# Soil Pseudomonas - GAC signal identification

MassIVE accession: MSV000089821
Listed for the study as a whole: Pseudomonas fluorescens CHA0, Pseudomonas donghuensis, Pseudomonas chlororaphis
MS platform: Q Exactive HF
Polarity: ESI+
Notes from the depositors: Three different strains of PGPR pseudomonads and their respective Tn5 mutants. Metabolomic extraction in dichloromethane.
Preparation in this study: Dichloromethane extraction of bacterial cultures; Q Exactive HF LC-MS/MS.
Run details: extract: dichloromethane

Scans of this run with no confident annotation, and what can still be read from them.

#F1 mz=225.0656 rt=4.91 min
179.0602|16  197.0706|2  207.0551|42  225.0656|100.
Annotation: Likely phenazine-1-carboxylic acid, O=C(O)c1cccc2nc3ccccc3nc12 (C13H8N2O2, [M+H]+). Confidence 0.90.
Annotated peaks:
225.0656 = precursor
207.0551 = C13H7N2O+ loss of H2O
197.0706 = C12H9N2O+ loss of CO
179.0602 = C12H7N2+ loss of CH2O2
Possible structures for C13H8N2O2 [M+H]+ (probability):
0.90 phenazine-1-carboxylic acid, O=C(O)c1cccc2nc3ccccc3nc12
0.10 other

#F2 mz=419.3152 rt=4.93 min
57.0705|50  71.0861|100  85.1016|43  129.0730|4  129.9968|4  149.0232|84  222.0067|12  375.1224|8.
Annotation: C26H43O4+; most likely C26H42O4 as [M+H]+. No structure assigned. Confidence 0.97.
Annotated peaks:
149.0232 = C8H5O3+
85.1016 = C6H13+
71.0861 = C5H11+
57.0705 = C4H9+
Possible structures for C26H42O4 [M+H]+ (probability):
0.30 Diisononyl phthalate, CC(C)CCCCCCOC(=O)c1ccccc1C(=O)OCCCCCCC(C)C
0.05 Bis(3,5,5-trimethylhexyl) phthalate, CC(CCOC(=O)c1ccccc1C(=O)OCCC(C)CC(C)(C)C)CC(C)(C)C
0.03 bis(2,4-dimethylheptyl) benzene-1,2-dicarboxylate, CCCC(C)CC(C)COC(=O)c1ccccc1C(=O)OCC(C)CC(C)CCC
0.62 other

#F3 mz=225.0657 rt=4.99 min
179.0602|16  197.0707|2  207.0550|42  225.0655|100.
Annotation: Likely phenazine-1-carboxylic acid, O=C(O)c1cccc2nc3ccccc3nc12 (C13H8N2O2, [M+H]+). Class: Diazanaphthalenes. Confidence 0.90.
Annotated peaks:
225.0655 = precursor
207.0550 = C13H7N2O+ loss of H2O
197.0707 = C12H9N2O+ loss of CO
179.0602 = C12H7N2+ loss of CH2O2
Possible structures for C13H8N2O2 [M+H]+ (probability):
0.90 phenazine-1-carboxylic acid, O=C(O)c1cccc2nc3ccccc3nc12
0.10 other

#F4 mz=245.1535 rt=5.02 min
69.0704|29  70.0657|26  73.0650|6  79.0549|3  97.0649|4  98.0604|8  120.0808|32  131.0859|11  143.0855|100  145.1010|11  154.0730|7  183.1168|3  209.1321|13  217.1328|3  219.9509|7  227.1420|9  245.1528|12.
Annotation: Precursor loses 2 H2O to 209.1321. Low-mass fragments fit 145.1010 C11H13+, 143.0855 C11H11+, 131.0859 C10H11+, 73.0650 C4H9O+. No formula scored well. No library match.

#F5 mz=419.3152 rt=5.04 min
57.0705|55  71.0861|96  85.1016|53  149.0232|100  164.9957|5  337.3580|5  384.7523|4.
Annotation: C26H43O4+; most likely C26H42O4 as [M+H]+. No structure assigned. Class: Benzene and substituted derivatives. Confidence 0.98.
Annotated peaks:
149.0232 = C8H5O3+
85.1016 = C6H13+
71.0861 = C5H11+
57.0705 = C4H9+
Possible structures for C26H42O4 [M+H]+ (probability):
0.30 Diisononyl phthalate, CC(C)CCCCCCOC(=O)c1ccccc1C(=O)OCCCCCCC(C)C
0.05 Bis(3,5,5-trimethylhexyl) phthalate, CC(CCOC(=O)c1ccccc1C(=O)OCCC(C)CC(C)(C)C)CC(C)(C)C
0.03 bis(2,4-dimethylheptyl) benzene-1,2-dicarboxylate, CCCC(C)CC(C)COC(=O)c1ccccc1C(=O)OCC(C)CC(C)CCC
0.62 other

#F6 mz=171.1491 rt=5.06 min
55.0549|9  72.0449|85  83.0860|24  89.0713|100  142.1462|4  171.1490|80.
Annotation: C9H19N2O+; most likely C9H18N2O as [M+H]+. No structure assigned. Confidence 0.90.
Annotated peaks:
171.1490 = precursor
89.0713 = C3H9N2O+ loss of C6H10
83.0860 = C6H11+ loss of C3H8N2O
72.0449 = C3H6NO+ loss of C6H13N
55.0549 = C4H7+
Possible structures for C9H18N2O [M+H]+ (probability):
0.28 3-Cyclohexyl-1,1-dimethylurea, CN(C)C(=O)NC1CCCCC1
0.72 other

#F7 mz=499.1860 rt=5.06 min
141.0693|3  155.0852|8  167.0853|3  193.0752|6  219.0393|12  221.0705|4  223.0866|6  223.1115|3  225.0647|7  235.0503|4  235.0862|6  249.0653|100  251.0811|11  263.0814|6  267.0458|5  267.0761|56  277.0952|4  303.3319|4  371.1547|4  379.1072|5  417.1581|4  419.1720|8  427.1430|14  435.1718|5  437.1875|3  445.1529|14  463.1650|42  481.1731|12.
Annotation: Best ion formula, uncertain: C29H27N2O6+. Confidence 0.77.
Annotated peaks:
463.1650 = C29H23N2O4+ loss of 2 H2O
445.1529 = C26H23NO6+•
435.1718 = C28H23N2O3+ loss of CH2O2 + H2O
427.1430 = C26H21NO5+•
379.1072 = C24H15N2O3+
371.1547 = C27H19N2+
267.0761 = C15H11N2O3+
263.0814 = C16H11N2O2+
251.0811 = C15H11N2O2+
249.0653 = C15H9N2O2+
235.0862 = C15H11N2O+
223.0866 = C14H11N2O+
221.0705 = C14H9N2O+
219.0393 = C10H7N2O4+
193.0752 = C13H9N2+
155.0852 = C12H11+

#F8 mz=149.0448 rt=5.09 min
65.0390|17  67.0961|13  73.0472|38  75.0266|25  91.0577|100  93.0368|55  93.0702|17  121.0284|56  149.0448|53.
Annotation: No formula scored well. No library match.

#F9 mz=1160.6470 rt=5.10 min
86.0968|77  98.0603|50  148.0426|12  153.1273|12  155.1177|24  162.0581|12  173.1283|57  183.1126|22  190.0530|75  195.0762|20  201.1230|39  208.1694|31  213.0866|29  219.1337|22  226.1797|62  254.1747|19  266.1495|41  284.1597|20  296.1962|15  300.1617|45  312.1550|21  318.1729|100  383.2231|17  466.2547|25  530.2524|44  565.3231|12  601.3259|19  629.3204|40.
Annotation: Low-mass fragments fit 173.1283 C8H17N2O2+, 155.1177 C8H15N2O+, 153.1273 C10H17O+, 98.0603 C5H8NO+, 86.0968 C5H12N+. No formula scored well. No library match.

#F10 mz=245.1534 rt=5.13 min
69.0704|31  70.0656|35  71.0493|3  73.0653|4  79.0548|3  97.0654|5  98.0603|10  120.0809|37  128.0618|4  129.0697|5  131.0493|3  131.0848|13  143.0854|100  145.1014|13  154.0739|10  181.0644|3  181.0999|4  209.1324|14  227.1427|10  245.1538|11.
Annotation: Precursor loses 2 H2O to 209.1324. Low-mass fragments fit 145.1014 C11H13+, 143.0854 C11H11+, 70.0656 C4H8N+. No formula scored well. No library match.

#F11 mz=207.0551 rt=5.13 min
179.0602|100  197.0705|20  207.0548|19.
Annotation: Likely phenazine-1-carboxylic acid, O=C(O)c1cccc2nc3ccccc3nc12 (C13H8N2O2, [M+H-H2O]+). A better scan would help confirm this. Confidence 0.82.
Annotated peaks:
207.0548 = precursor
179.0602 = C12H7N2+ loss of CO
Possible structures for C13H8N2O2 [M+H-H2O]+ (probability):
0.82 phenazine-1-carboxylic acid, O=C(O)c1cccc2nc3ccccc3nc12
0.18 other

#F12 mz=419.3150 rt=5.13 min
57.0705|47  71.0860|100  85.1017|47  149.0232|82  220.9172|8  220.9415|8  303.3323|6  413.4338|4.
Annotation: C26H43O4+; most likely C26H42O4 as [M+H]+. No structure assigned. Confidence 0.97.
Annotated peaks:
149.0232 = C8H5O3+
85.1017 = C6H13+
71.0860 = C5H11+
57.0705 = C4H9+
Possible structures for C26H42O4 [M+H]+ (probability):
0.30 Diisononyl phthalate, CC(C)CCCCCCOC(=O)c1ccccc1C(=O)OCCCCCCC(C)C
0.05 Bis(3,5,5-trimethylhexyl) phthalate, CC(CCOC(=O)c1ccccc1C(=O)OCCC(C)CC(C)(C)C)CC(C)(C)C
0.03 bis(2,4-dimethylheptyl) benzene-1,2-dicarboxylate, CCCC(C)CC(C)COC(=O)c1ccccc1C(=O)OCC(C)CC(C)CCC
0.62 other

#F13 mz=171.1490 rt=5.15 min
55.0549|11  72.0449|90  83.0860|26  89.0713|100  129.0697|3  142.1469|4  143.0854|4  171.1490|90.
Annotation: C9H19N2O+; most likely C9H18N2O as [M+H]+. No structure assigned. Confidence 0.90.
Annotated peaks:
171.1490 = precursor
89.0713 = C3H9N2O+ loss of C6H10
83.0860 = C6H11+ loss of C3H8N2O
72.0449 = C3H6NO+ loss of C6H13N
55.0549 = C4H7+
Possible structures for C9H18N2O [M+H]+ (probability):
0.28 3-Cyclohexyl-1,1-dimethylurea, CN(C)C(=O)NC1CCCCC1
0.72 other

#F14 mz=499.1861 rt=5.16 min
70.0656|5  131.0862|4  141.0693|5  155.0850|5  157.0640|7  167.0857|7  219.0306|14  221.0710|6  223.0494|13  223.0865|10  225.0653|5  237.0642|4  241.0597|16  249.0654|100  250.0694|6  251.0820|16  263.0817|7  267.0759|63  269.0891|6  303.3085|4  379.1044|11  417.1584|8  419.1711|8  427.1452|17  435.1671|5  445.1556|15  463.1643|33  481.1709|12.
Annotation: Best ion formula, uncertain: C29H27N2O6+. Confidence 0.77.
Annotated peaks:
445.1556 = C29H21N2O3+ loss of 3 H2O
427.1452 = C29H19N2O2+ loss of H8O4
379.1044 = C21H17NO6+•
267.0759 = C15H11N2O3+
263.0817 = C16H11N2O2+
251.0820 = C15H11N2O2+
249.0654 = C15H9N2O2+
225.0653 = C13H9N2O2+
223.0865 = C14H11N2O+
221.0710 = C14H9N2O+
167.0857 = C13H11+
157.0640 = C11H9O+
155.0850 = C12H11+
141.0693 = C11H9+
131.0862 = C10H11+
70.0656 = C4H8N+

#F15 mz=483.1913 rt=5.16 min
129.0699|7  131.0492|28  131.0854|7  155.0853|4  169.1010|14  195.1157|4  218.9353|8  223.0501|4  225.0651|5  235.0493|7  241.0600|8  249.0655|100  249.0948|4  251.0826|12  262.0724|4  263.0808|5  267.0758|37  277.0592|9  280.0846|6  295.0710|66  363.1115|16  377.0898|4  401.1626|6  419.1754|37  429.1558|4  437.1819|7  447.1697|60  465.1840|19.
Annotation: Precursor loses CH2O2 + H2O to 419.1754. Low-mass fragments fit 169.1010 C13H13+, 131.0854 C10H11+, 129.0699 C10H9+. No formula scored well. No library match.

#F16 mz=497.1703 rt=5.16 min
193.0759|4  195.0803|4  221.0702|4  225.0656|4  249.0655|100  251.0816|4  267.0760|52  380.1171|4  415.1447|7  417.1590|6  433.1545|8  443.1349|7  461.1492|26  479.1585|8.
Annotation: Best ion formula, uncertain: C29H25N2O6+. Confidence 0.75.
Annotated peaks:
461.1492 = C29H21N2O4+ loss of 2 H2O
433.1545 = C28H21N2O3+ loss of CH2O2 + H2O
417.1590 = C28H21N2O2+ loss of CH4O4
415.1447 = C28H19N2O2+ loss of CH6O4
267.0760 = C15H11N2O3+
249.0655 = C15H9N2O2+
225.0656 = C13H9N2O2+
221.0702 = C14H9N2O+
193.0759 = C13H9N2+

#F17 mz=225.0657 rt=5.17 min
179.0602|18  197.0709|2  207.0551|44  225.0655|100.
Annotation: Likely phenazine-1-carboxylic acid, O=C(O)c1cccc2nc3ccccc3nc12 (C13H8N2O2, [M+H]+). Confidence 0.90.
Annotated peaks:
225.0655 = precursor
207.0551 = C13H7N2O+ loss of H2O
197.0709 = C12H9N2O+ loss of CO
179.0602 = C12H7N2+ loss of CH2O2
Possible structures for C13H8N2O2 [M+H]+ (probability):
0.90 phenazine-1-carboxylic acid, O=C(O)c1cccc2nc3ccccc3nc12
0.10 other

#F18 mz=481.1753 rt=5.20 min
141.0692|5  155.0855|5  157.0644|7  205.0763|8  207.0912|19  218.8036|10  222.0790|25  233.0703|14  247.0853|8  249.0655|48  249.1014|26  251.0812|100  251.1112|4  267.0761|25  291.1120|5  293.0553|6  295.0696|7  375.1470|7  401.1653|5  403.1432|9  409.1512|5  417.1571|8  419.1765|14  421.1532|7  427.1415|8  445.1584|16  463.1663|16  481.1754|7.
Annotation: Best ion formula, uncertain: C29H25N2O5+. Confidence 0.57.
Annotated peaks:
481.1754 = precursor
463.1663 = C29H23N2O4+ loss of H2O
419.1765 = C28H23N2O2+ loss of CH2O3
401.1653 = C28H21N2O+ loss of CH4O4
293.0553 = C16H9N2O4+
267.0761 = C15H11N2O3+
251.0812 = C15H11N2O2+
249.0655 = C15H9N2O2+
233.0703 = C15H9N2O+
222.0790 = C14H10N2O+•
207.0912 = C14H11N2+
205.0763 = C14H9N2+
157.0644 = C11H9O+
155.0855 = C12H11+
141.0692 = C11H9+

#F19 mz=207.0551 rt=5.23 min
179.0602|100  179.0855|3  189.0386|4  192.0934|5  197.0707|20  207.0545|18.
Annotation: Likely phenazine-1-carboxylic acid, O=C(O)c1cccc2nc3ccccc3nc12 (C13H8N2O2, [M+H-H2O]+). A better scan would help confirm this. Confidence 0.82.
Annotated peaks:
207.0545 = precursor
179.0602 = C12H7N2+ loss of CO
Possible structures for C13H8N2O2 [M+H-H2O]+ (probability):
0.82 phenazine-1-carboxylic acid, O=C(O)c1cccc2nc3ccccc3nc12
0.18 other
